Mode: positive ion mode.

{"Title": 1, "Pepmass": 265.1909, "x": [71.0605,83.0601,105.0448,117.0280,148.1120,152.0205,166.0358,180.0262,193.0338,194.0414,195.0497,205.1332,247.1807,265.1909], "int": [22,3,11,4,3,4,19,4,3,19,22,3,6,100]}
The ion is C15H25N2O2+. This scan alone may not settle the call. RT = 1.3 min

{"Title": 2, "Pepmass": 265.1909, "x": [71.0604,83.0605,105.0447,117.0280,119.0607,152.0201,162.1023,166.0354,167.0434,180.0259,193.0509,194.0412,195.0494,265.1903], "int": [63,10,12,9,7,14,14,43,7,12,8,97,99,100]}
The ion is C15H25N2O2+. This scan alone may not settle the call. RT = 1.3 min

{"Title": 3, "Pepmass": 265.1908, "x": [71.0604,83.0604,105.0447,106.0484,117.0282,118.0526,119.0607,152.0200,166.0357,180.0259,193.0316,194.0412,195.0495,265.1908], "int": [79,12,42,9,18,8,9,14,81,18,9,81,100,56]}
The ion is C15H25N2O2+. This scan alone may not settle the call. Some main peaks are unassigned, so the spectrum may be mixed. RT = 1.3 min

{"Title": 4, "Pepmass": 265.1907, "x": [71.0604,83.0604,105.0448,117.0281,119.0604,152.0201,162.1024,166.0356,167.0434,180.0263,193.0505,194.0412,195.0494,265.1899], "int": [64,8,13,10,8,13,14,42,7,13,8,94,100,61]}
The ion is C15H25N2O2+. This scan alone may not settle the call. RT = 1.4 min

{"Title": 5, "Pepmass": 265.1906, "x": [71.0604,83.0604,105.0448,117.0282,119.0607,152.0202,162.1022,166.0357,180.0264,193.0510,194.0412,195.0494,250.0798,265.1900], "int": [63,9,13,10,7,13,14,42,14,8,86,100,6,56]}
The ion is C15H25N2O2+. This scan alone may not settle the call. RT = 1.4 min

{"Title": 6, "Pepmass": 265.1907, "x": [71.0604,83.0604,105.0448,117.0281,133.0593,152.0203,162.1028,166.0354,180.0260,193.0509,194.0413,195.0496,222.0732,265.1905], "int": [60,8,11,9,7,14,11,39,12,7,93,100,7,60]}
The ion is C15H25N2O2+. This scan alone may not settle the call. RT = 1.4 min

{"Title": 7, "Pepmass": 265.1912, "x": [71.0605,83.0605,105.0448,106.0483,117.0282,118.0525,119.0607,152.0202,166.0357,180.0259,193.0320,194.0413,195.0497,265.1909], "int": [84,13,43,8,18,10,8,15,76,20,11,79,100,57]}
Best ion formula, uncertain: C15H25N2O2+. This scan alone may not settle the call. Some main peaks are unassigned, so the spectrum may be mixed. RT = 1.4 min

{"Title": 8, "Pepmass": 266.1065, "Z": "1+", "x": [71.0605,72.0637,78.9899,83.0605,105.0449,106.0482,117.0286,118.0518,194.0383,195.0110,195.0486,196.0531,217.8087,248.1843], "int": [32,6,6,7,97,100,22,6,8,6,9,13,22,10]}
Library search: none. Formula: undetermined. Low-mass fragments fit 105.0449 C6H5N2+, 83.0605 C4H7N2+, 71.0605 C3H7N2+. RT = 1.4 min

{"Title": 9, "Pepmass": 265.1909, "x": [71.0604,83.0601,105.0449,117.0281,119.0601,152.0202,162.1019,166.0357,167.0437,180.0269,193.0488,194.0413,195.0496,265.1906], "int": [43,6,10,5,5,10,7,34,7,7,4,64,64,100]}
The ion is C15H25N2O2+. This scan alone may not settle the call. RT = 1.4 min

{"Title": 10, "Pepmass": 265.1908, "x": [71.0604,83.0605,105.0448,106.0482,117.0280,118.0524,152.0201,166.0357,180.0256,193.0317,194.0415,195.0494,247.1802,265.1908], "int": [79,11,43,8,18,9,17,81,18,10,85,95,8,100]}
The ion is C15H25N2O2+. This scan alone may not settle the call. RT = 1.4 min

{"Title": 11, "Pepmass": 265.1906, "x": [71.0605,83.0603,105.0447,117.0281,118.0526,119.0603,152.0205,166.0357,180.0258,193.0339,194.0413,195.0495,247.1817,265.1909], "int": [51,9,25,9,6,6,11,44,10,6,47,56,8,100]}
The ion is C15H25N2O2+. This scan alone may not settle the call. RT = 1.4 min

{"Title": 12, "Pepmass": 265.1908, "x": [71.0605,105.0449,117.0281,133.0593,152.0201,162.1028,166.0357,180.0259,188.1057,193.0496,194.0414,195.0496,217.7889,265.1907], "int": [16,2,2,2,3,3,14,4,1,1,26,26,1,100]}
The ion is C15H25N2O2+. This scan alone may not settle the call. RT = 1.5 min

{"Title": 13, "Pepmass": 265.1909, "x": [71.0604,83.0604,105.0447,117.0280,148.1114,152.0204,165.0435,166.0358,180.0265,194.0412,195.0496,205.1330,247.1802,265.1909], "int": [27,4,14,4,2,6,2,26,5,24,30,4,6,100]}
The ion is C15H25N2O2+. This scan alone may not settle the call. RT = 1.5 min

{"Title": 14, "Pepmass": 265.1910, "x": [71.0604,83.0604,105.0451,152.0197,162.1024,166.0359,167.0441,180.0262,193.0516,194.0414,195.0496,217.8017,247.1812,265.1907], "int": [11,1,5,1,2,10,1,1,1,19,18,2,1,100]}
The ion is C15H25N2O2+. This scan alone may not settle the call. RT = 1.5 min

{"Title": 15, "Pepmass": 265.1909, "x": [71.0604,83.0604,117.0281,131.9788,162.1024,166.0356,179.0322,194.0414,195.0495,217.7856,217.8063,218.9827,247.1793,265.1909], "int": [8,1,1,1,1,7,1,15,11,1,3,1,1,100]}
The ion is C15H25N2O2+. This scan alone may not settle the call. RT = 1.5 min

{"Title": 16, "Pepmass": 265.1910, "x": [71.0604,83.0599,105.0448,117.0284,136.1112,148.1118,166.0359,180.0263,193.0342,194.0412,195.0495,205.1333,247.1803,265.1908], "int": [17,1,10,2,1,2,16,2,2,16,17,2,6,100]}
The ion is C15H25N2O2+. This scan alone may not settle the call. RT = 1.5 min

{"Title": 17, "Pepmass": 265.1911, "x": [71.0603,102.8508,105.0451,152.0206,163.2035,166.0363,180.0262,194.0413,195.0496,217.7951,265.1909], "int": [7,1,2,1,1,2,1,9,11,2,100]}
The ion is C15H25N2O2+. This scan alone may not settle the call. RT = 1.5 min

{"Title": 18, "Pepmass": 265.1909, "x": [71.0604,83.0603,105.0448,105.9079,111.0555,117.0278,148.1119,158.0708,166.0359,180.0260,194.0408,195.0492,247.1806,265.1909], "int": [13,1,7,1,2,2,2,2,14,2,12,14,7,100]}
The ion is C15H25N2O2+. This scan alone may not settle the call. RT = 1.5 min

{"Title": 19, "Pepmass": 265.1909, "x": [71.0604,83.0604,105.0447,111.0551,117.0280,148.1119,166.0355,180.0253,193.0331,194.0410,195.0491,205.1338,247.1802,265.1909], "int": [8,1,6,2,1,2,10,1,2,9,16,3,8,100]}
The ion is C15H25N2O2+. This scan alone may not settle the call. RT = 1.5 min

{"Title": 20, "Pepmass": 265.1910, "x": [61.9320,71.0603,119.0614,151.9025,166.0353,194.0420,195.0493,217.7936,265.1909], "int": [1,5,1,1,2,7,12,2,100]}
The ion is C15H25N2O2+. This scan alone may not settle the call. RT = 1.6 min

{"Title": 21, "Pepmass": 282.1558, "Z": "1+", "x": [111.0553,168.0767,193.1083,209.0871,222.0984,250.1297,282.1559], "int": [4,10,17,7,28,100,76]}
Likely Caffeine, 8-((3-methoxypropyl)amino)-, COCCCNc1nc2c(c(=O)n(C)c(=O)n2C)n1C (C12H19N5O3, [M+H]+). Likely class: Imidazopyrimidines. Estimated probability 0.78. RT = 2.4 min.
Peaks:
111.0553 C5H7N2O+
168.0767 C7H10N3O2+
193.1083 C9H13N4O+ (loss of C3H7NO2)
222.0984 C9H12N5O2+ (piece *CNc1nc2c(c(=O)n(C)c(=O)n2C)n1C)
250.1297 C11H16N5O2+ (loss of CH4O)
282.1559 C12H20N5O3+ precursor
Ranked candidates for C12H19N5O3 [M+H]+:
Caffeine, 8-((3-methoxypropyl)amino)-, COCCCNc1nc2c(c(=O)n(C)c(=O)n2C)n1C 0.78
other 0.22

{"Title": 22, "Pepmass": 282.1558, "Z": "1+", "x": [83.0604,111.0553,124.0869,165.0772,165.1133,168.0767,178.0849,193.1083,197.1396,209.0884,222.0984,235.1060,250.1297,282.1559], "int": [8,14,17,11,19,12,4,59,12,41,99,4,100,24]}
Likely Caffeine, 8-((3-methoxypropyl)amino)-, COCCCNc1nc2c(c(=O)n(C)c(=O)n2C)n1C (C12H19N5O3, [M+H]+). Likely class: Imidazopyrimidines. Estimated probability 0.77. RT = 2.4 min.
Peaks:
83.0604 C4H7N2+
111.0553 C5H7N2O+
124.0869 C6H10N3+
165.0772 C7H9N4O+
165.1133 C8H13N4+
168.0767 C7H10N3O2+
193.1083 C9H13N4O+ (loss of C3H7NO2)
197.1396 C9H17N4O+ (loss of C3H3NO2)
222.0984 C9H12N5O2+ (piece *CNc1nc2c(c(=O)n(C)c(=O)n2C)n1C)
250.1297 C11H16N5O2+ (loss of CH4O)
282.1559 C12H20N5O3+ precursor
Ranked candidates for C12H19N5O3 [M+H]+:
Caffeine, 8-((3-methoxypropyl)amino)-, COCCCNc1nc2c(c(=O)n(C)c(=O)n2C)n1C 0.77
other 0.23

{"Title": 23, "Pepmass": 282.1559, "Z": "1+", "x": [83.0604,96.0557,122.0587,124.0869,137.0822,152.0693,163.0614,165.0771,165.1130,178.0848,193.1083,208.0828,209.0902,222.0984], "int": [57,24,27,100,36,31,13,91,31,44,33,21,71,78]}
Likely Caffeine, 8-((3-methoxypropyl)amino)-, COCCCNc1nc2c(c(=O)n(C)c(=O)n2C)n1C (C12H19N5O3, [M+H]+). Likely class: Imidazopyrimidines. Estimated probability 0.77. RT = 2.5 min.
Peaks:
83.0604 C4H7N2+
96.0557 C4H6N3+
122.0587 C5H6N4+•
124.0869 C6H10N3+
137.0822 C6H9N4+
152.0693 C6H8N4O+•
163.0614 C7H7N4O+
165.0771 C7H9N4O+
165.1130 C8H13N4+
178.0848 C8H10N4O+•
193.1083 C9H13N4O+ (loss of C3H7NO2)
208.0828 C8H10N5O2+ (piece *Nc1nc2c(c(=O)n(C)c(=O)n2C)n1C)
209.0902 C8H11N5O2+•
222.0984 C9H12N5O2+ (piece *CNc1nc2c(c(=O)n(C)c(=O)n2C)n1C)
Ranked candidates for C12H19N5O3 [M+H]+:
Caffeine, 8-((3-methoxypropyl)amino)-, COCCCNc1nc2c(c(=O)n(C)c(=O)n2C)n1C 0.77
other 0.23

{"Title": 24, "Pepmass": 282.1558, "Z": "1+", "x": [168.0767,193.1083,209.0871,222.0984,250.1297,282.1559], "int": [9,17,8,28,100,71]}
Likely Caffeine, 8-((3-methoxypropyl)amino)-, COCCCNc1nc2c(c(=O)n(C)c(=O)n2C)n1C (C12H19N5O3, [M+H]+). Estimated probability 0.78. RT = 2.5 min.
Peaks:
168.0767 C7H10N3O2+
193.1083 C9H13N4O+ (loss of C3H7NO2)
222.0984 C9H12N5O2+ (piece *CNc1nc2c(c(=O)n(C)c(=O)n2C)n1C)
250.1297 C11H16N5O2+ (loss of CH4O)
282.1559 C12H20N5O3+ precursor
Ranked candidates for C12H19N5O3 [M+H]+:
Caffeine, 8-((3-methoxypropyl)amino)-, COCCCNc1nc2c(c(=O)n(C)c(=O)n2C)n1C 0.78
other 0.22

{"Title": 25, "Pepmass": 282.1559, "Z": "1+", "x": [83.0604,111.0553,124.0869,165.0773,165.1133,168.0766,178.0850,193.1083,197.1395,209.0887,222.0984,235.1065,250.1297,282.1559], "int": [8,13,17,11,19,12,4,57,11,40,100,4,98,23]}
Likely Caffeine, 8-((3-methoxypropyl)amino)-, COCCCNc1nc2c(c(=O)n(C)c(=O)n2C)n1C (C12H19N5O3, [M+H]+). Likely class: Imidazopyrimidines. Estimated probability 0.77. RT = 2.5 min.
Peaks:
83.0604 C4H7N2+
111.0553 C5H7N2O+
124.0869 C6H10N3+
165.0773 C7H9N4O+
165.1133 C8H13N4+
168.0766 C7H10N3O2+
193.1083 C9H13N4O+ (loss of C3H7NO2)
197.1395 C9H17N4O+ (loss of C3H3NO2)
222.0984 C9H12N5O2+ (piece *CNc1nc2c(c(=O)n(C)c(=O)n2C)n1C)
250.1297 C11H16N5O2+ (loss of CH4O)
282.1559 C12H20N5O3+ precursor
Ranked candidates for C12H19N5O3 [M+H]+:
Caffeine, 8-((3-methoxypropyl)amino)-, COCCCNc1nc2c(c(=O)n(C)c(=O)n2C)n1C 0.77
other 0.23

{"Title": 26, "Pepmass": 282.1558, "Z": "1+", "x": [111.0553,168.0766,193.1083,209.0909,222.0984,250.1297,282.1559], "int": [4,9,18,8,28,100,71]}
Likely Caffeine, 8-((3-methoxypropyl)amino)-, COCCCNc1nc2c(c(=O)n(C)c(=O)n2C)n1C (C12H19N5O3, [M+H]+). Estimated probability 0.78. RT = 2.5 min.
Peaks:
111.0553 C5H7N2O+
168.0766 C7H10N3O2+
193.1083 C9H13N4O+ (loss of C3H7NO2)
222.0984 C9H12N5O2+ (piece *CNc1nc2c(c(=O)n(C)c(=O)n2C)n1C)
250.1297 C11H16N5O2+ (loss of CH4O)
282.1559 C12H20N5O3+ precursor
Ranked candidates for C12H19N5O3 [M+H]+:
Caffeine, 8-((3-methoxypropyl)amino)-, COCCCNc1nc2c(c(=O)n(C)c(=O)n2C)n1C 0.78
other 0.22

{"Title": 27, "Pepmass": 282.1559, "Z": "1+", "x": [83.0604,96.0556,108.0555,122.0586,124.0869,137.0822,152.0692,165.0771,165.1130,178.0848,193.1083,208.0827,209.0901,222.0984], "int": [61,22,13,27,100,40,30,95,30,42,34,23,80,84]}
Likely Caffeine, 8-((3-methoxypropyl)amino)-, COCCCNc1nc2c(c(=O)n(C)c(=O)n2C)n1C (C12H19N5O3, [M+H]+). Estimated probability 0.77. RT = 2.5 min.
Peaks:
83.0604 C4H7N2+
96.0556 C4H6N3+
108.0555 C5H6N3+
122.0586 C5H6N4+•
124.0869 C6H10N3+
137.0822 C6H9N4+
152.0692 C6H8N4O+•
165.0771 C7H9N4O+
165.1130 C8H13N4+
178.0848 C8H10N4O+•
193.1083 C9H13N4O+ (loss of C3H7NO2)
208.0827 C8H10N5O2+ (piece *Nc1nc2c(c(=O)n(C)c(=O)n2C)n1C)
209.0901 C8H11N5O2+•
222.0984 C9H12N5O2+ (piece *CNc1nc2c(c(=O)n(C)c(=O)n2C)n1C)
Ranked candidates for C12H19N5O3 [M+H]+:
Caffeine, 8-((3-methoxypropyl)amino)-, COCCCNc1nc2c(c(=O)n(C)c(=O)n2C)n1C 0.77
other 0.23

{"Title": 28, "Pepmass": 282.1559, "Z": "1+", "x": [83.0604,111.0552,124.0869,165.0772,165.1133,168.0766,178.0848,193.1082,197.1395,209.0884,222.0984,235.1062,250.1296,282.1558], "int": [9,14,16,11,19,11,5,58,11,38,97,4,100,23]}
Likely Caffeine, 8-((3-methoxypropyl)amino)-, COCCCNc1nc2c(c(=O)n(C)c(=O)n2C)n1C (C12H19N5O3, [M+H]+). Likely class: Imidazopyrimidines. Estimated probability 0.77. RT = 2.5 min.
Peaks:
83.0604 C4H7N2+
111.0552 C5H7N2O+
124.0869 C6H10N3+
165.0772 C7H9N4O+
165.1133 C8H13N4+
168.0766 C7H10N3O2+
193.1082 C9H13N4O+ (loss of C3H7NO2)
197.1395 C9H17N4O+ (loss of C3H3NO2)
222.0984 C9H12N5O2+ (piece *CNc1nc2c(c(=O)n(C)c(=O)n2C)n1C)
250.1296 C11H16N5O2+ (loss of CH4O)
282.1558 C12H20N5O3+ precursor
Ranked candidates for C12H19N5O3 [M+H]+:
Caffeine, 8-((3-methoxypropyl)amino)-, COCCCNc1nc2c(c(=O)n(C)c(=O)n2C)n1C 0.77
other 0.23

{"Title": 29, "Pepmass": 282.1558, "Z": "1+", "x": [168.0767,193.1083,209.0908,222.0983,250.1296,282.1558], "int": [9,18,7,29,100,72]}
Likely Caffeine, 8-((3-methoxypropyl)amino)-, COCCCNc1nc2c(c(=O)n(C)c(=O)n2C)n1C (C12H19N5O3, [M+H]+). Likely class: Imidazopyrimidines. Estimated probability 0.78. RT = 2.5 min.
Peaks:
168.0767 C7H10N3O2+
193.1083 C9H13N4O+ (loss of C3H7NO2)
222.0983 C9H12N5O2+ (piece *CNc1nc2c(c(=O)n(C)c(=O)n2C)n1C)
250.1296 C11H16N5O2+ (loss of CH4O)
282.1558 C12H20N5O3+ precursor
Ranked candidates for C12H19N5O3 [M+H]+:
Caffeine, 8-((3-methoxypropyl)amino)-, COCCCNc1nc2c(c(=O)n(C)c(=O)n2C)n1C 0.78
other 0.22

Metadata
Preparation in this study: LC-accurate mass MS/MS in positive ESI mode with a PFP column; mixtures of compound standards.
Sample metadata: method: positive ESI, PFP column; material: mixture of reference compounds (metabolites and exposome chemicals); run type: standard
Study: 2022 CASMI Contest - Raw Data
Tags: CASMI Metabolomics
